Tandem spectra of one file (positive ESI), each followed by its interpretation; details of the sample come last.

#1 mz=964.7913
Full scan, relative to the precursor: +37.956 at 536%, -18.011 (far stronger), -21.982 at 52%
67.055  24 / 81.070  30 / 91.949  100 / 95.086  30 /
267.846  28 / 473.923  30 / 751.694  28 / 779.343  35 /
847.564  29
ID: Small ions: 95.086 C7H11+, 81.070 C6H9+, 67.055 C5H7+. Eluted at 19.5 min. Collision energy 27.5.

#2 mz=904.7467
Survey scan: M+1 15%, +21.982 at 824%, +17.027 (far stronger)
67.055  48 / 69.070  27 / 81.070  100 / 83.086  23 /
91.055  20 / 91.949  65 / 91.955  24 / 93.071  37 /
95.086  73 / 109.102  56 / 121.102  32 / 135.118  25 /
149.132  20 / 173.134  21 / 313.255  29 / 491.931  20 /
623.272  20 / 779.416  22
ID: Best ion formula, uncertain: C59H99O6+. Eluted at 19.6 min. Collision energy 27.5.

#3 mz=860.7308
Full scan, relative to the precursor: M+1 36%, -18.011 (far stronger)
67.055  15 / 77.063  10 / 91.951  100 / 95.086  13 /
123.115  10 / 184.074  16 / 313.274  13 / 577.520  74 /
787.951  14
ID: Small ions: 95.086 C7H11+, 67.055 C5H7+. Eluted at 19.6 min. Collision energy 27.5.

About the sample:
Species: Mus musculus
Acquired on: Thermo Q Exactive Orbitrap
Treatment: vehicle
Material: blood plasma
Medium: control diet
This injection: chromatography: Reversed phase; Thermo Acclaim C30 (150 x 2.1mm,3um); diet: ctrl; sample source: Plasma
Dataset: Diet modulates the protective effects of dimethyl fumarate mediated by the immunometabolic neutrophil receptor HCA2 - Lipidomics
